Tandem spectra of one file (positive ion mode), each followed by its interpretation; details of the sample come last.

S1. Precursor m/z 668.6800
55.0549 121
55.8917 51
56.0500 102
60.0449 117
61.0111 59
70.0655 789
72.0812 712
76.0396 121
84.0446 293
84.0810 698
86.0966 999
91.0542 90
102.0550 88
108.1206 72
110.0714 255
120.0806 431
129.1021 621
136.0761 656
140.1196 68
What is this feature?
Small ions: 136.0761 C8H10NO+, 120.0806 C8H10N+, 110.0714 C5H8N3+, 102.0550 C4H8NO2+, 91.0542 C7H7+, 86.0966 C5H12N+, 84.0810 C5H10N+, 84.0446 C4H6NO+, 76.0396 C2H6NO2+, 72.0812 C4H10N+, 70.0655 C4H8N+, 60.0449 C2H6NO+, 56.0500 C3H6N+, 55.0549 C4H7+. Often a marker: 136.0761 (tyrosine immonium), 120.0806 (phenylalanine immonium), 110.0714 (histidine immonium); isomers are possible. Retention time: 258 s.

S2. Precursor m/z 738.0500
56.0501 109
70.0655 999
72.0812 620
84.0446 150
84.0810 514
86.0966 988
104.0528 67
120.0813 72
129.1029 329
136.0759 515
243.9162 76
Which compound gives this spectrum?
Small ions: 136.0759 C8H10NO+, 129.1029 C6H13N2O+, 120.0813 C8H10N+, 86.0966 C5H12N+, 84.0810 C5H10N+, 84.0446 C4H6NO+, 72.0812 C4H10N+, 70.0655 C4H8N+, 56.0501 C3H6N+. Often a marker: 136.0759 (tyrosine immonium), 86.0966 (leucine or isoleucine immonium), 84.0810 (lysine or pipecolate immonium); isomers are possible. Retention time: 260 s.

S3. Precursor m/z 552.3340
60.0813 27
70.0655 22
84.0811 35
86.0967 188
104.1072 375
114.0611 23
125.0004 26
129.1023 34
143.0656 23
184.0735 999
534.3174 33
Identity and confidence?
Small ions: 104.1072 C5H14NO+, 86.0967 C5H12N+. Often a marker: 104.1072 (choline); isomers are possible. Retention time: 261 s.

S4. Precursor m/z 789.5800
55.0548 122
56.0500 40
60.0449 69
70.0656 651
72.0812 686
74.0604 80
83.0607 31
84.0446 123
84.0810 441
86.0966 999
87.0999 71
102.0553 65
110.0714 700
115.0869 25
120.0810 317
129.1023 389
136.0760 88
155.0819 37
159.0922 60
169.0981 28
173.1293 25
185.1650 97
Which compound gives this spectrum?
Small ions: 159.0922 C10H11N2+, 136.0760 C8H10NO+, 129.1023 C6H13N2O+, 120.0810 C8H10N+, 110.0714 C5H8N3+, 102.0553 C4H8NO2+, 86.0966 C5H12N+, 84.0810 C5H10N+, 84.0446 C4H6NO+, 74.0604 C3H8NO+, 72.0812 C4H10N+, 70.0656 C4H8N+, 60.0449 C2H6NO+, 55.0548 C4H7+. Often a marker: 120.0810 (phenylalanine immonium), 110.0714 (histidine immonium), 86.0966 (leucine or isoleucine immonium); isomers are possible. Retention time: 267 s.

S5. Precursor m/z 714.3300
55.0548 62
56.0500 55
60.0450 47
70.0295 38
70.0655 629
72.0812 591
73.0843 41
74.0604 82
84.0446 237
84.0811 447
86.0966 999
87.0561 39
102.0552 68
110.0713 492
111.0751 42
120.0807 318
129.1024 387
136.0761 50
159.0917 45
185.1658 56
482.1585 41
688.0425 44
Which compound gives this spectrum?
Small ions: 136.0761 C8H10NO+, 129.1024 C6H13N2O+, 120.0807 C8H10N+, 110.0713 C5H8N3+, 102.0552 C4H8NO2+, 86.0966 C5H12N+, 84.0811 C5H10N+, 84.0446 C4H6NO+, 74.0604 C3H8NO+, 72.0812 C4H10N+, 70.0655 C4H8N+, 56.0500 C3H6N+, 55.0548 C4H7+. Often a marker: 120.0807 (phenylalanine immonium), 110.0713 (histidine immonium), 86.0966 (leucine or isoleucine immonium); isomers are possible. Tentative formulas, best first: C29H52N3O17+ (93% of fragment height). Retention time: 270 s.

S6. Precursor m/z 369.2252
67.0546 133 C5H7+
68.9574 58
81.0700 100 C6H9+
88.0693 61
95.0860 83 C7H11+
99.0804 105 C6H11O+
101.0902 59
109.1011 130 C8H13+
121.1014 83 C9H13+
139.0087 67
158.8626 71
187.1532 69
209.1152 999 C10H18NaO3+
210.1193 72
277.2171 124 C18H29O2+ (H5NaO4 lost)
281.1354 497 C13H22NaO5+ (C5H12O lost)
369.2271 476 C18H34NaO6+ precursor
Annotation?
Ion formula probably C18H34NaO6+. Retention time: 279 s.

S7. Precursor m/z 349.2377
67.0549 386 C5H7+
79.0547 415 C6H7+
81.0704 389 C6H9+
85.0650 379 C5H9O+
91.0545 387 C7H7+
93.0705 470 C7H9+
95.0490 154 C6H7O+
95.0857 172 C7H11+
105.0704 434 C8H9+
107.0491 332 C7H7O+
107.0860 446 C8H11+
109.1016 158 C8H13+
119.0860 429 C9H11+
121.1020 175 C9H13+
131.0859 169 C10H11+
133.1020 229 C10H13+
145.1018 197 C11H13+
149.0967 628 C10H13O+
173.1329 188 C13H17+
175.1120 187 C12H15O+
275.2014 999 C18H27O2+ (C3H6O2 lost)
349.2394 596 C21H33O4+ precursor
Best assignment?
Tentatively the lipid MG 18:4;O (C21H34O5, [M+H-H2O]+). Retention time: 289 s.

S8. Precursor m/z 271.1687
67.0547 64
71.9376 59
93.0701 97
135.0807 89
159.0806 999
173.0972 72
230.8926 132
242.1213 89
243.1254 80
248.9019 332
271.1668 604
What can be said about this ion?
Small ions: 135.0807 C9H11O+, 93.0701 C7H9+, 67.0547 C5H7+. Retention time: 295 s.

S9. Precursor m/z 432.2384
119.0856 999 C9H11+
124.8699 54
131.9635 58
135.0806 436 C9H11O+
262.0619 64
Which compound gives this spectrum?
Ion formula probably C24H34NO6+. Retention time: 334 s.

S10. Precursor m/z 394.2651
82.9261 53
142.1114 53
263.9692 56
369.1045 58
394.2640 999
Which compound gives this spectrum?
Ion formula probably C21H38NaO5+. The selected precursor is its M+1 isotope peak. Retention time: 360 s.

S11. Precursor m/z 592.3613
59.0735 24
86.0966 190 C5H12N+
104.1071 172 C5H14NO+
165.8780 24
184.0736 999 C5H15NO4P+
216.1460 23
229.1270 26
375.1617 27
428.7487 30
547.6826 28
Best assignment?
Ion formula probably C29H55NO9P+. Retention time: 372 s.

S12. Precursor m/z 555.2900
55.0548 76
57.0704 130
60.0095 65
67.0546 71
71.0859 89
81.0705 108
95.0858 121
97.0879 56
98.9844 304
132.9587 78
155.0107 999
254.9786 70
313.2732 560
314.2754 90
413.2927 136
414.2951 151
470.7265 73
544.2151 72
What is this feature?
Small ions: 95.0858 C7H11+, 81.0705 C6H9+, 71.0859 C5H11+, 67.0546 C5H7+, 57.0704 C4H9+, 55.0548 C4H7+. Retention time: 379 s.

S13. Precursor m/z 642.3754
60.9717 52
86.0968 779 C5H12N+
99.0444 63 C5H7O2+
146.9817 597 C2H5NaO4P+
184.0743 79
273.8231 67
346.3167 65
349.9864 64
459.3085 999
567.5060 71
583.3027 290 C28H49NaO9P+ (C3H9N lost)
640.0693 65
What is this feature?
Ion formula probably C31H58NNaO9P+. Retention time: 408 s.

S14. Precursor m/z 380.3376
89.0599 999
107.0705 108 C4H11O3+
133.0859 510
195.1231 835 C8H19O5+
339.2154 77
Identity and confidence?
[M+NH4]+ of C20H42O5; a weak lead is 3,6,9,12-Tetraoxatetracosan-1-ol, CCCCCCCCCCCCOCCOCCOCCOCCO or something close to it. Likely class: Organooxygen compounds. Retention time: 423 s.
Structure candidates for C20H42O5 [M+NH4]+, most likely first: 69% 3,6,9,12-Tetraoxatetracosan-1-ol, CCCCCCCCCCCCOCCOCCOCCOCCO; 9% 2-[2-[2-(2-dodecan-2-yloxyethoxy)ethoxy]ethoxy]ethanol, CCCCCCCCCCC(C)OCCOCCOCCOCCO; 6% 2-[2-[2-(2-dodecan-3-yloxyethoxy)ethoxy]ethoxy]ethanol, CCCCCCCCCC(CC)OCCOCCOCCOCCO; 16% something else

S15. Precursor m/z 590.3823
57.0341 47 C3H5O+
81.0702 978 C6H9+
99.0807 105 C6H11O+
127.0755 146 C7H11O2+
133.1110 56
155.0100 62 C3H8O5P+
162.8383 63
201.1121 999 C10H17O4+
277.0138 66
390.2771 307 C20H41NO4P+
Best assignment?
Ion formula probably C30H57NO8P+. Retention time: 429 s.

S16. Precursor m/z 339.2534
55.0549 49 C4H7+
60.0449 66
67.0547 61 C5H7+
69.0703 53 C5H9+
71.0859 106 C5H11+
81.0702 58 C6H9+
83.0859 70 C6H11+
93.0700 41 C7H9+
95.0857 59 C7H11+
97.1012 96 C7H13+
99.0808 81 C6H11O+
105.0699 24
107.0858 64 C8H11+
109.1014 43 C8H13+
125.0962 61 C8H13O+
135.1170 23
275.2010 48 C18H27O2+ (C2H8O2 lost)
280.2648 45
293.2113 999 C18H29O3+ (C2H6O lost)
294.2145 117
298.2745 158
321.2425 152 C20H33O3+ (H2O lost)
Annotation?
Tentatively the lipid FA 18:3;O2 ethyl ester (C20H34O4, [M+H]+). Retention time: 438 s.

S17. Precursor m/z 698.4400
63.9382 61
66.0619 52
71.0612 54
86.0965 351 C5H12N+
107.0852 70 C8H11+
109.1010 70 C8H13+
146.9818 157 C2H5NaO4P+
184.0735 999
279.8752 75
285.8166 92
377.7679 71
515.3731 144
What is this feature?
Ion formula probably C35H66NNaO9P+. Retention time: 442 s.

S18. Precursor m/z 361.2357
58.0656 79
81.9230 36
88.0290 45
91.0544 527 C7H7+
108.1061 43
268.3000 90
287.8677 53
343.2245 770 C20H32NaO3+ (H2O lost)
361.2353 999 C20H34NaO4+ precursor
Identity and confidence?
Likely formula C20H34O4 ([M+Na]+, ion C20H34NaO4+). Retention time: 461 s.

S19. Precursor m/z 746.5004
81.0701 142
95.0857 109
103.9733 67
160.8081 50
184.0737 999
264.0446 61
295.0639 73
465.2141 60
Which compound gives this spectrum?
Small ions: 95.0857 C7H11+, 81.0701 C6H9+. Tentative formulas, best first: C46H68NO7+ (84% of fragment height); C39H73NO10P+ (84% of fragment height). Retention time: 466 s.

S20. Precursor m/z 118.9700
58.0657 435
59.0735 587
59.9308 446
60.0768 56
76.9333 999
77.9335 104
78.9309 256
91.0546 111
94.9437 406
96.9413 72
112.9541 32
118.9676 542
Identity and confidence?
Reads as inorganic or metal-containing ion. Retention time: 480 s.

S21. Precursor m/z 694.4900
55.0549 22
67.0547 29
69.0702 25
71.0859 121 C5H11+
71.0896 21
81.0702 41 C6H9+
83.0856 27
92.9578 19
97.1012 84 C7H13+
99.0801 68 C6H11O+
107.0859 23
109.1010 28
113.0605 19
123.0806 26
125.0961 27
135.1185 26
275.2004 97 C18H27O2+
293.2109 999 C18H29O3+
294.2139 106
367.2492 141 C21H35O5+
381.8927 25
392.8155 22
Best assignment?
Likely formula C39H64O9 ([M+NH4]+, ion C39H68NO9+). Retention time: 494 s.

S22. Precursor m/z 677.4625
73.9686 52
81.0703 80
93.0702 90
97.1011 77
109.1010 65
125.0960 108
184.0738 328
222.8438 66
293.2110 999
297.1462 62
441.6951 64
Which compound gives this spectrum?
Tentative formulas, best first: C39H65O9+ (75% of fragment height). The first would be C39H64O9 as [M+H]+. Assuming C39H65O9+: assigned ions: 293.2110 C18H29O3+, 125.0960 C8H13O+, 109.1010 C8H13+, 97.1011 C7H13+, 93.0702 C7H9+, 81.0703 C6H9+. Retention time: 495 s.

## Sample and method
Sample origin: Mus musculus
Instrument: Q Exactive
Run details: extract: methanol-water (1:1); method: C18 reverse phase, positive ESI, Q Exactive; material: vagina; sex: female
Title: ABX 3D Mouse Plates 17-21
